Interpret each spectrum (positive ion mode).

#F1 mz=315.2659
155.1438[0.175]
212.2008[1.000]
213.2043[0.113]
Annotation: [M+H]+ of C17H34N2O3; best candidate, uncertain: 2-[3-(decanoylamino)propyl-dimethylazaniumyl]acetate, CCCCCCCCCC(=O)NCCC[N+](C)(C)CC(=O)[O-]. (p = 0.54). Retention 5.1 min.
Possible structures for C17H34N2O3 [M+H]+ (probability): 2-[3-(decanoylamino)propyl-dimethylazaniumyl]acetate, CCCCCCCCCC(=O)NCCC[N+](C)(C)CC(=O)[O-] 0.54; other 0.46
Peaks: 155.1438 = C10H19O+; 212.2008 = C13H26NO+

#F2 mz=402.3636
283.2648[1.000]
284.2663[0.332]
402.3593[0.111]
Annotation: Tentative composition C23H48NO4+. (p = 0.63). Retention 7.9 min.
Possible structures for C23H48NO4 [M]+ (probability): 2-hexadecanoyloxyethyl-bis(2-hydroxyethyl)-methylazanium, CCCCCCCCCCCCCCCC(=O)OCC[N+](C)(CCO)CCO 0.47; other 0.53
Peaks: 283.2648 = C18H35O2+; 402.3593 = C23H48NO4+ precursor

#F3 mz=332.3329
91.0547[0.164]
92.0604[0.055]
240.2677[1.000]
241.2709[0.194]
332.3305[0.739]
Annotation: Tentatively dodecyl-[(4-ethylphenyl)methyl]-dimethylazanium, CCCCCCCCCCCC[N+](C)(C)Cc1ccc(CC)cc1 or a related isomer (C23H42N, [M]+). A better scan would help confirm this. (p = 0.53). Retention 8.1 min.
Possible structures for C23H42N [M]+ (probability): dodecyl-[(4-ethylphenyl)methyl]-dimethylazanium, CCCCCCCCCCCC[N+](C)(C)Cc1ccc(CC)cc1 0.53; other 0.47
Peaks: 91.0547 = C7H7+; 240.2677 = C16H34N+ (loss of C7H8); 332.3305 = C23H42N+ precursor

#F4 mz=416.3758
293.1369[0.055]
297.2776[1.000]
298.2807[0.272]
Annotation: Tentative composition C24H50NO4+. (p = 0.75). Retention 8.2 min.
Possible structures for C24H50NO4 [M]+ (probability): CCCCCCCCCCCCCCCCC(=O)OCC[N+](C)(CCO)CCO (in silico) 0.11; other 0.89
Peaks: 297.2776 = C19H37O2+

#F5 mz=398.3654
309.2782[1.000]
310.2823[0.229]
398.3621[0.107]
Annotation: Tentatively CCCCCCCCC=CCCCCCCCC(=O)OCC[N+](C)(C)CCO or a related isomer (C24H48NO3, [M]+). Likely class: Fatty Acyls. (p = 0.58). Retention 8.3 min.
Possible structures for C24H48NO3 [M]+ (probability): CCCCCCCCC=CCCCCCCCC(=O)OCC[N+](C)(C)CCO 0.58; other 0.42
Peaks: 309.2782 = C20H37O2+ (loss of C4H11NO); 398.3621 = C24H48NO3+ precursor

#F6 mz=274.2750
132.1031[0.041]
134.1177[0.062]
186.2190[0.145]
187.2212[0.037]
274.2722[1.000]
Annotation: Tentative composition C16H36NO2+. A better scan would help confirm this. Retention 5.3 min.

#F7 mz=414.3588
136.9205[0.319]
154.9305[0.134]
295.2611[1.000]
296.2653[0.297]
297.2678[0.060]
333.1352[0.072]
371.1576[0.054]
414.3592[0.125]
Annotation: Tentative composition C24H48NO4+. (p = 0.78). Retention 7.8 min.
Possible structures for C24H48NO4 [M]+ (probability): 2-(3-acetyloxyheptadecanoyloxy)ethyl-trimethylazanium, CCCCCCCCCCCCCCC(CC(=O)OCC[N+](C)(C)C)OC(C)=O 0.12; other 0.88
Peaks: 295.2611 = C19H35O2+; 414.3592 = C24H48NO4+ precursor

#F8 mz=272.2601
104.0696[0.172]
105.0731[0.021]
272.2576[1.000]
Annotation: Composition C16H34NO2+; not identified further. (p = 1.00). Retention 6.2 min.
Possible structures for C16H33NO2 [M+H]+ (probability): 2-(Dodecyldimethylammonio)acetate, CCCCCCCCCCCC[N+](C)(C)CC(=O)[O-] 0.30; other 0.70
Peaks: 104.0696 = C4H10NO2+; 272.2576 = C16H34NO2+ precursor

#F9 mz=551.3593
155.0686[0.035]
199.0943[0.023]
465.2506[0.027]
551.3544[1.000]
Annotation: Tentative composition C31H51O8+. A better scan would help confirm this. (p = 0.78). Retention 8.2 min.
Peaks: 155.0686 = C8H11O3+; 199.0943 = C10H15O4+; 465.2506 = C25H37O8+ (loss of C6H14); 551.3544 = C31H51O8+ precursor

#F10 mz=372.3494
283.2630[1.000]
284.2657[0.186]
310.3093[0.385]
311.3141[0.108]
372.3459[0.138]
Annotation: Ion C22H46NO3+, likely [M+H]+ of C22H45NO3; structure open. (p = 0.82). Retention 8.0 min.
Possible structures for C22H46NO3 [M]+ (probability): 2-hexadecanoyloxyethyl-(2-hydroxyethyl)-dimethylazanium, CCCCCCCCCCCCCCCC(=O)OCC[N+](C)(C)CCO 0.11; other 0.89
Peaks: 283.2630 = C18H35O2+ (loss of C4H11NO); 310.3093 = C20H40NO+ (loss of C2H6O2); 372.3459 = C22H46NO3+ precursor

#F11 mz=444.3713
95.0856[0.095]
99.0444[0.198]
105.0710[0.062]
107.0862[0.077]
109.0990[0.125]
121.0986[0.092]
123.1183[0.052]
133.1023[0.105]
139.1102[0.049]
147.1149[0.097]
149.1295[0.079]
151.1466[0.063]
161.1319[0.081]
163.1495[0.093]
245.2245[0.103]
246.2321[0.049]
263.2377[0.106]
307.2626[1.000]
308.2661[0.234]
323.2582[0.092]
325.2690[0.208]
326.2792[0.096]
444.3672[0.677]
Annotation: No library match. Formula: undetermined. By mass alone: 163.1495 C12H19+, 123.1183 C9H15+, 107.0862 C8H11+. Retention 6.6 min.

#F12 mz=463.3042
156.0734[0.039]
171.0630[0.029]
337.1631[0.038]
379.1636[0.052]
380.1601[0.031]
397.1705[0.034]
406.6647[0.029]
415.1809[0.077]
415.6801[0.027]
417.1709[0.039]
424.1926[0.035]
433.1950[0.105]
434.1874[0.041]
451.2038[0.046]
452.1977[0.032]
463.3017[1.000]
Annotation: Tentative composition C25H44NaO6+. Another ion of the same compound would help confirm this. Retention 8.2 min.

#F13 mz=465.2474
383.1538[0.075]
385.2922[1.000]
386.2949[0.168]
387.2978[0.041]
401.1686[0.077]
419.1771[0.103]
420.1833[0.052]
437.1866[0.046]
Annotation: Tentatively CCCCCCCCCCCCOCCOCCOCCOCCOS(=O)(=O)O or a related isomer (C20H42O8S, [M+Na]+). (p = 0.66). Retention 7.7 min.
Possible structures for C20H42O8S [M+Na]+ (probability): CCCCCCCCCCCCOCCOCCOCCOCCOS(=O)(=O)O 0.66; other 0.34
Peaks: 385.2922 = C20H42NaO5+ (loss of SO3)

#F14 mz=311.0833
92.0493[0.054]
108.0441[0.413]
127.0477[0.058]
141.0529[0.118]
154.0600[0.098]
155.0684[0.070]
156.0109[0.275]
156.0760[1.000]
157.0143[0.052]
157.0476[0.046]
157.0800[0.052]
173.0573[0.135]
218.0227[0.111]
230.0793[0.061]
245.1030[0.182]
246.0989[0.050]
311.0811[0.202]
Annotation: Likely Sulfadimethoxine, COc1cc(NS(=O)(=O)c2ccc(N)cc2)nc(OC)n1 (C12H14N4O4S, [M+H]+). Likely class: Benzene and substituted derivatives. A better scan would help confirm this. (p = 0.70). Retention 4.3 min.
Possible structures for C12H14N4O4S [M+H]+ (probability): Sulfadimethoxine, COc1cc(NS(=O)(=O)c2ccc(N)cc2)nc(OC)n1 0.70; sulphamoprine, COc1cc(OC)nc(NS(=O)(=O)c2ccc(N)cc2)n1 0.08; Sulfadoxine, COc1ncnc(NS(=O)(=O)c2ccc(N)cc2)c1OC 0.04; other 0.18
Peaks: 92.0493 = C6H6N+ (*c1ccc(N)cc1); 108.0441 = C6H6NO+; 154.0600 = C6H8N3O2+ (*Nc1cc(OC)nc(OC)n1); 156.0109 = C6H6NO2S+ (*S(=O)(=O)c1ccc(N)cc1); 156.0760 = C6H10N3O2+ (*Nc1cc(OC)nc(OC)n1); 173.0573 = C6H9N2O4+; 218.0227 = C6H8N3O4S+ (*S(=O)(=O)Nc1cc(OC)nc(OC)n1); 245.1030 = C12H13N4O2+ (loss of H2O2S); 311.0811 = C12H15N4O4S+ precursor

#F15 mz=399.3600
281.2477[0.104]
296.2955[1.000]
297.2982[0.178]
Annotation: [M+H]+ of C23H46N2O3; probably pendecamaine, CCCCCCCCCCCCCCCC(=O)NCCC[N+](C)(C)CC(=O)[O-] or a near isomer. Likely class: Carboxylic acids and derivatives. (p = 0.80). Retention 7.5 min.
Possible structures for C23H46N2O3 [M+H]+ (probability): pendecamaine, CCCCCCCCCCCCCCCC(=O)NCCC[N+](C)(C)CC(=O)[O-] 0.80; other 0.20
Peaks: 281.2477 = C18H33O2+; 296.2955 = C19H38NO+

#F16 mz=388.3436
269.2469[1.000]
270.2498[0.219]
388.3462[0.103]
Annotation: Ion C22H46NO4+, likely [M]+ of C22H46NO4; structure open. (p = 0.73). Retention 7.6 min.
Possible structures for C22H46NO4 [M]+ (probability): CCCCCCCCCCCCCCC(=O)OCC[N+](C)(CCO)CCO (in silico) 0.14; CCCCCCCCCCCCCC(=O)OCCC[N+](C)(CCO)CCO (in silico) 0.03; other 0.83
Peaks: 269.2469 = C17H33O2+; 388.3462 = C22H46NO4+ precursor

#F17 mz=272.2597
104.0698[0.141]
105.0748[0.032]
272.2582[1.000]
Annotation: Composition C16H34NO2+; not identified further. (p = 1.00). Retention 6.2 min.
Possible structures for C16H33NO2 [M+H]+ (probability): 2-(Dodecyldimethylammonio)acetate, CCCCCCCCCCCC[N+](C)(C)CC(=O)[O-] 0.30; other 0.70
Peaks: 104.0698 = C4H10NO2+; 272.2582 = C16H34NO2+ precursor

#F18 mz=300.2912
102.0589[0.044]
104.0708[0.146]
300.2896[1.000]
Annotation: Composition C18H38NO2+; not identified further. A better scan would help confirm this. (p = 0.91). Retention 7.1 min.
Peaks: 104.0708 = C4H10NO2+; 300.2896 = C18H38NO2+ precursor

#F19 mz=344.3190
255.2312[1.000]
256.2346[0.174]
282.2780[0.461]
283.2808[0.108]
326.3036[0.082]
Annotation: Tentative composition C20H42NO3+. (p = 0.74). Retention 7.3 min.
Peaks: 255.2312 = C16H31O2+ (loss of C4H11NO); 282.2780 = C18H36NO+ (loss of C2H6O2); 326.3036 = C20H40NO2+ (loss of H2O)

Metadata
Study organism: Homo sapiens
Instrument: maXis
Health: no asthma
Material: child mattress dust
Dataset: Mattress Dust
